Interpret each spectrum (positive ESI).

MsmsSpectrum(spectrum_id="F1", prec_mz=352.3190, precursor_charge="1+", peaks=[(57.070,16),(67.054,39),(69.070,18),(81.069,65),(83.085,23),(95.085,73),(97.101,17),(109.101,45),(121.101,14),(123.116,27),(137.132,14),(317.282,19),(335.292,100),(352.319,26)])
Fragment formulas: 335.292 C22H39O2+, 109.101 C8H13+, 95.085 C7H11+, 81.069 C6H9+. A weak lead: FA 22:3, C22H38O2, [M+NH4]+. (p = 0.54). tR 11.7 min.

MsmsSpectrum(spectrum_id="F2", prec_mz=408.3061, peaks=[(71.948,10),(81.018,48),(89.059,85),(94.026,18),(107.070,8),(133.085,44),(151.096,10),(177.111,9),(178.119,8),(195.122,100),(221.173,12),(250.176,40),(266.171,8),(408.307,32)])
Fragment formulas: 250.176 C13H25NNaO2+, 94.026 C3H5NNaO+, 81.018 CH5O4+. Ion formula probably C22H43NNaO4+. (p = 0.67). tR 12.0 min.

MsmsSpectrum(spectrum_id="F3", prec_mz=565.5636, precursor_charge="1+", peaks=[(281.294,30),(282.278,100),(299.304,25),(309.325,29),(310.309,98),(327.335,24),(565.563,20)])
Fragment formulas: 327.335 C20H43N2O+, 310.309 C20H40NO+, 309.325 C20H41N2+, 299.304 C18H39N2O+, 282.278 C18H36NO+, 281.294 C18H37N2+. [M+H]+ of C36H72N2O2; probably N-[2-(hexadecanoylamino)ethyl]octadecanamide, CCCCCCCCCCCCCCCCCC(=O)NCCNC(=O)CCCCCCCCCCCCCCC or a near isomer. Class: Fatty Acyls. (p = 0.73). tR 11.7 min.
Ranked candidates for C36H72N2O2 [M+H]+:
  N-[2-(hexadecanoylamino)ethyl]octadecanamide, CCCCCCCCCCCCCCCCCC(=O)NCCNC(=O)CCCCCCCCCCCCCCC 0.73
  not listed 0.27

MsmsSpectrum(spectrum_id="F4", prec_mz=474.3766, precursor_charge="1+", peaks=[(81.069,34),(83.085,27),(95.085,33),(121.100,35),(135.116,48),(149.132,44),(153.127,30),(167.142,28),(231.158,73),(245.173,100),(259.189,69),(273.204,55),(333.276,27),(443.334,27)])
Peaks explained: 245.173 C13H25O4+, 231.158 C12H23O4+. C26H52NO6+; most likely C26H48O6 as [M+NH4]+. No structure assigned. (p = 0.85). tR 11.6 min.

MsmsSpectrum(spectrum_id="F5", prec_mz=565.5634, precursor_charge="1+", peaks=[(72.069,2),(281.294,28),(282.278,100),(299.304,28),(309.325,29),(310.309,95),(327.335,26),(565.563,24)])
Peaks explained: 327.335 C20H43N2O+, 310.309 C20H40NO+, 309.325 C20H41N2+, 299.304 C18H39N2O+, 282.278 C18H36NO+, 281.294 C18H37N2+. [M+H]+ of C36H72N2O2; probably N-[2-(hexadecanoylamino)ethyl]octadecanamide, CCCCCCCCCCCCCCCCCC(=O)NCCNC(=O)CCCCCCCCCCCCCCC or a near isomer. Class: Fatty Acyls. (p = 0.73). tR 11.5 min.
Ranked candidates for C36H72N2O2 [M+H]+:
  N-[2-(hexadecanoylamino)ethyl]octadecanamide, CCCCCCCCCCCCCCCCCC(=O)NCCNC(=O)CCCCCCCCCCCCCCC 0.73
  not listed 0.27

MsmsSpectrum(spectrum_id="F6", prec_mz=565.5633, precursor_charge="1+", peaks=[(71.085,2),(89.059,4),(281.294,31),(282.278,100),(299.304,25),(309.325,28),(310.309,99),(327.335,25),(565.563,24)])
[M+H]+ of C36H72N2O2; probably N-[2-(hexadecanoylamino)ethyl]octadecanamide, CCCCCCCCCCCCCCCCCC(=O)NCCNC(=O)CCCCCCCCCCCCCCC or a near isomer. Class: Fatty Acyls. (p = 0.73). tR 12.1 min.
Ranked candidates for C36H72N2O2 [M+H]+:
  N-[2-(hexadecanoylamino)ethyl]octadecanamide, CCCCCCCCCCCCCCCCCC(=O)NCCNC(=O)CCCCCCCCCCCCCCC 0.73
  not listed 0.27

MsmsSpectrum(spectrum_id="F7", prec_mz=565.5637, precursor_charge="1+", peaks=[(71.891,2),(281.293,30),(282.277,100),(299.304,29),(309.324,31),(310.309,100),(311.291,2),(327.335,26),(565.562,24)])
Main product ions: 310.309 C20H40NO+, 309.324 C20H41N2+, 282.277 C18H36NO+. [M+H]+ of C36H72N2O2; probably N-[2-(hexadecanoylamino)ethyl]octadecanamide, CCCCCCCCCCCCCCCCCC(=O)NCCNC(=O)CCCCCCCCCCCCCCC or a near isomer. (p = 0.73). tR 11.9 min.
Ranked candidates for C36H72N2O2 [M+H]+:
  N-[2-(hexadecanoylamino)ethyl]octadecanamide, CCCCCCCCCCCCCCCCCC(=O)NCCNC(=O)CCCCCCCCCCCCCCC 0.73
  not listed 0.27

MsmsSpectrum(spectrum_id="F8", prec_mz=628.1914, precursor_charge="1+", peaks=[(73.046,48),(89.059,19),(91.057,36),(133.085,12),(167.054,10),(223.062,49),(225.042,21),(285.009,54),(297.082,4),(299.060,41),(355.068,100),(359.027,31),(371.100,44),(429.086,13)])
Likely siloxane background ion. (p = 0.95). tR 11.8 min.

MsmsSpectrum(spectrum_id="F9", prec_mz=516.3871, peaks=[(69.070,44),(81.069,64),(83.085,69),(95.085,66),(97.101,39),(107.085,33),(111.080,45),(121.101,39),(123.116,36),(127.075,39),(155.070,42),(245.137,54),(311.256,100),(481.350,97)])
Peaks explained: 481.350 C28H49O6+, 311.256 C19H35O3+, 95.085 C7H11+, 83.085 C6H11+. Ion formula probably C28H54NO7+. tR 11.5 min.

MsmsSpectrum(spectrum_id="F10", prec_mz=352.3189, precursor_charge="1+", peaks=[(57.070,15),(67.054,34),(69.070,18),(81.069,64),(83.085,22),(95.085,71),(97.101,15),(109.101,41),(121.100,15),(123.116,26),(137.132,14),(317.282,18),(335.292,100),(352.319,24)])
Fragment formulas: 335.292 C22H39O2+, 95.085 C7H11+, 81.069 C6H9+. A weak lead: FA 22:3, C22H38O2, [M+NH4]+. (p = 0.51). tR 12.2 min.

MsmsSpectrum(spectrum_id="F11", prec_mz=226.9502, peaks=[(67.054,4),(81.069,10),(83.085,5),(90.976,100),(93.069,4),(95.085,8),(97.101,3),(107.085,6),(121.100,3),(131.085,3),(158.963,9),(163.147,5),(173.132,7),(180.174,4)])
Reads as salt cluster ion (C3HO4F3Na3+). (p = 0.97). tR 11.8 min.

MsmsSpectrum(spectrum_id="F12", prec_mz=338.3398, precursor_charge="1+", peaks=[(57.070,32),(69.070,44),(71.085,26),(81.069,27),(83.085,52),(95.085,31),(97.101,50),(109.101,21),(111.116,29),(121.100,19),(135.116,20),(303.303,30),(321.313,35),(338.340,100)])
C22H44NO+; most likely C22H43NO as [M+H]+. No structure assigned. Class: Fatty Acyls. (p = 0.96). tR 11.6 min.

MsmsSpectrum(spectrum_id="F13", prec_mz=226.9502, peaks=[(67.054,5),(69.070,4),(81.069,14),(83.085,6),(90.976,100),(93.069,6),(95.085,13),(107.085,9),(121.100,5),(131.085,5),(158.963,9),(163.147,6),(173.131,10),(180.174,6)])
Reads as salt cluster ion (C3HO4F3Na3+). (p = 0.97). tR 11.7 min.

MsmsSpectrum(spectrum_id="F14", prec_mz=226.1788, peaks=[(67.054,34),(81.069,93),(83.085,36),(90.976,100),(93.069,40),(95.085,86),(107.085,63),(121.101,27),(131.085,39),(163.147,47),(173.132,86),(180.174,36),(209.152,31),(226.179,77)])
Fragments: 173.132 C13H17+, 95.085 C7H11+, 81.069 C6H9+. The ion is C13H24NO2+. (p = 1.00). tR 11.5 min.

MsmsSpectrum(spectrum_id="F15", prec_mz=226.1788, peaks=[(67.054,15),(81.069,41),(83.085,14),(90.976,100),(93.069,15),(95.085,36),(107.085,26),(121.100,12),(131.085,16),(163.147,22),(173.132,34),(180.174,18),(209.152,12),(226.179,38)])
Fragments: 173.132 C13H17+, 95.085 C7H11+, 81.069 C6H9+. The ion is C13H24NO2+. (p = 1.00). tR 11.7 min.

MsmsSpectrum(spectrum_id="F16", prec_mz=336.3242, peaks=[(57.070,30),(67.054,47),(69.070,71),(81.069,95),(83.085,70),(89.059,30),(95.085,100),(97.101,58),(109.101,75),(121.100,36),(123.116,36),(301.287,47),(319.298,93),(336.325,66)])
Fragments: 95.085 C7H11+, 81.069 C6H9+. A weak lead: FA 22:2 amide, C22H41NO, [M+H]+. (p = 0.61). tR 12.0 min.

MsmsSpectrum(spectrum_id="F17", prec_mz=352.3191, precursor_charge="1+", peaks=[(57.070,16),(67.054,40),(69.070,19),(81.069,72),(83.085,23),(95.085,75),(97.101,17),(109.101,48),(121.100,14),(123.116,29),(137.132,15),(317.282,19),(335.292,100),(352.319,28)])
Fragments: 335.292 C22H39O2+, 95.085 C7H11+. A weak lead: FA 22:3, C22H38O2, [M+NH4]+. (p = 0.54). tR 11.8 min.

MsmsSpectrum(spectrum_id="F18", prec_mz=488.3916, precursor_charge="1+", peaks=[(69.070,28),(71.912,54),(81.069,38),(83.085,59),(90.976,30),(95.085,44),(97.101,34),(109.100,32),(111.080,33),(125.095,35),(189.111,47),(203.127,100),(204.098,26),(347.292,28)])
C27H54NO6+; most likely C27H50O6 as [M+NH4]+. No structure assigned. A better scan would help confirm this. (p = 0.89). tR 11.9 min.

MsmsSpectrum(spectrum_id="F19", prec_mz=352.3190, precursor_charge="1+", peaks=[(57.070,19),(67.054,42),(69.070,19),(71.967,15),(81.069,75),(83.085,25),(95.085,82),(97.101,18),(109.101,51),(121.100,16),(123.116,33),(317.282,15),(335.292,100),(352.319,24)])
A weak lead: FA 22:3, C22H38O2, [M+NH4]+. (p = 0.51). tR 11.5 min.

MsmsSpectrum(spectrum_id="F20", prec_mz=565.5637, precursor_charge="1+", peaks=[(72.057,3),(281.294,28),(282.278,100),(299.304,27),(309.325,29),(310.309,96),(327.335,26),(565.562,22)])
Main product ions: 310.309 C20H40NO+, 282.278 C18H36NO+. [M+H]+ of C36H72N2O2; probably N-[2-(hexadecanoylamino)ethyl]octadecanamide, CCCCCCCCCCCCCCCCCC(=O)NCCNC(=O)CCCCCCCCCCCCCCC or a near isomer. Class: Fatty Acyls. (p = 0.73). tR 11.8 min.
Ranked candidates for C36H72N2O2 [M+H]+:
  N-[2-(hexadecanoylamino)ethyl]octadecanamide, CCCCCCCCCCCCCCCCCC(=O)NCCNC(=O)CCCCCCCCCCCCCCC 0.73
  not listed 0.27

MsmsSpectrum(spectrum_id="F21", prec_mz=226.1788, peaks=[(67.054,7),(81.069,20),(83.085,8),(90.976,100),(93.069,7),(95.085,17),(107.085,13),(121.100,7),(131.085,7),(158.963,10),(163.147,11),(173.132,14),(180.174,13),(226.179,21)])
Assigned ions: 180.174 C12H22N+, 173.132 C13H17+, 163.147 C12H19+, 107.085 C8H11+, 95.085 C7H11+, 81.069 C6H9+. Ion formula probably C13H24NO2+. tR 12.1 min.

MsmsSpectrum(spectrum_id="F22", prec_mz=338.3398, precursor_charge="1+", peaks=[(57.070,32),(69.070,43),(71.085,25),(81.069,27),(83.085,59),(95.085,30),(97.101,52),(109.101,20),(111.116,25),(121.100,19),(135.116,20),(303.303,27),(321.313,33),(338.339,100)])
Peaks explained: 97.101 C7H13+, 83.085 C6H11+, 69.070 C5H9+. C22H44NO+; most likely C22H43NO as [M+H]+. No structure assigned. Class: Fatty Acyls. (p = 0.95). tR 11.9 min.

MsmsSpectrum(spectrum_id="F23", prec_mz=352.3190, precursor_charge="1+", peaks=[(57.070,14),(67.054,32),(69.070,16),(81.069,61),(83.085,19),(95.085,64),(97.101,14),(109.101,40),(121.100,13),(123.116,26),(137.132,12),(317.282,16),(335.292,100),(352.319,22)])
Fragment formulas: 335.292 C22H39O2+, 95.085 C7H11+, 81.069 C6H9+. A weak lead: FA 22:3, C22H38O2, [M+NH4]+. (p = 0.54). tR 12.0 min.

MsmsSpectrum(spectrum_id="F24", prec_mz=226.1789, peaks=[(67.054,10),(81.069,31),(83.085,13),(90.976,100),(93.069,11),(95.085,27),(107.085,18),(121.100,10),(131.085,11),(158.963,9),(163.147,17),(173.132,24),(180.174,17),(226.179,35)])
Main product ions: 180.174 C12H22N+, 173.132 C13H17+, 163.147 C12H19+, 107.085 C8H11+, 95.085 C7H11+, 81.069 C6H9+. The ion is C13H24NO2+. (p = 1.00). tR 11.8 min.

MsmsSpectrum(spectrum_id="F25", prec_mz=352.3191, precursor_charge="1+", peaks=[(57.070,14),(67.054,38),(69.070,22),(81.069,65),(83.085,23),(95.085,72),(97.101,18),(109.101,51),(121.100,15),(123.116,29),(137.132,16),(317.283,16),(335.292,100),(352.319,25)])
Peaks explained: 335.292 C22H39O2+, 123.116 C9H15+, 109.101 C8H13+, 95.085 C7H11+, 81.069 C6H9+, 67.054 C5H7+. A weak lead: FA 22:3, C22H38O2, [M+NH4]+. (p = 0.51). tR 12.1 min.

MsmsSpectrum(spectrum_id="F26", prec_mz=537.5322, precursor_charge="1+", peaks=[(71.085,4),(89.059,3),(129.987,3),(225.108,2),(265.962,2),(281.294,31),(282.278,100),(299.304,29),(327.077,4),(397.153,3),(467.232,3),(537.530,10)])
Assigned ions: 282.278 C18H36NO+, 281.294 C18H37N2+. [M+H]+ of C34H68N2O2; probably N-[2-(hexadecanoylamino)ethyl]hexadecanamide, CCCCCCCCCCCCCCCC(=O)NCCNC(=O)CCCCCCCCCCCCCCC or a near isomer. Class: Fatty Acyls. (p = 0.71). tR 12.1 min.
Ranked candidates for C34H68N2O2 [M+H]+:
  N-[2-(hexadecanoylamino)ethyl]hexadecanamide, CCCCCCCCCCCCCCCC(=O)NCCNC(=O)CCCCCCCCCCCCCCC 0.71
  2-hexyl-N-[2-(2-hexyldecanoylamino)ethyl]decanamide, CCCCCCCCC(CCCCCC)C(=O)NCCNC(=O)C(CCCCCC)CCCCCCCC 0.04
  not listed 0.25

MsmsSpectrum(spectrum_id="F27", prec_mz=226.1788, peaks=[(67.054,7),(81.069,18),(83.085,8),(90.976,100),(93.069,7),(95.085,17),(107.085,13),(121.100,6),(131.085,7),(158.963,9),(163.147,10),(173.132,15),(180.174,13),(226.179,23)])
Main product ions: 173.132 C13H17+, 107.085 C8H11+, 95.085 C7H11+, 81.069 C6H9+. Ion formula probably C13H24NO2+. tR 12.0 min.

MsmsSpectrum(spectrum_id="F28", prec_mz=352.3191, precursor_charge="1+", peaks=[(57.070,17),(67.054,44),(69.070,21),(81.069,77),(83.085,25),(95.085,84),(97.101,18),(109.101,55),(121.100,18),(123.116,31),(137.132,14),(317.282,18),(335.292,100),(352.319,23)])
Assigned ions: 335.292 C22H39O2+, 123.116 C9H15+, 109.101 C8H13+, 95.085 C7H11+, 81.069 C6H9+, 67.054 C5H7+. A weak lead: FA 22:3, C22H38O2, [M+NH4]+. (p = 0.51). tR 11.9 min.

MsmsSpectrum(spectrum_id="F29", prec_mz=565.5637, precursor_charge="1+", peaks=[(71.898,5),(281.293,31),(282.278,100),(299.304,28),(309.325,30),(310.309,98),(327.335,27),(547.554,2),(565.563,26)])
Fragments: 310.309 C20H40NO+, 282.278 C18H36NO+, 281.293 C18H37N2+. [M+H]+ of C36H72N2O2; probably N-[2-(hexadecanoylamino)ethyl]octadecanamide, CCCCCCCCCCCCCCCCCC(=O)NCCNC(=O)CCCCCCCCCCCCCCC or a near isomer. (p = 0.73). tR 11.6 min.
Ranked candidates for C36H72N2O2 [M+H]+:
  N-[2-(hexadecanoylamino)ethyl]octadecanamide, CCCCCCCCCCCCCCCCCC(=O)NCCNC(=O)CCCCCCCCCCCCCCC 0.73
  not listed 0.27

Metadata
Listed for the study as a whole: environmental samples, Synechococcus
Acquired on: Q Exactive Plus
Preparation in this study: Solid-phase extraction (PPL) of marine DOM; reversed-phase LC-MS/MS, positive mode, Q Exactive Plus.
Method: positive mode MS2, Q Exactive Plus
Material: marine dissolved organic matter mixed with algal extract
Project: DOM Inter-Laboratory-LCMS-2021-Lab030
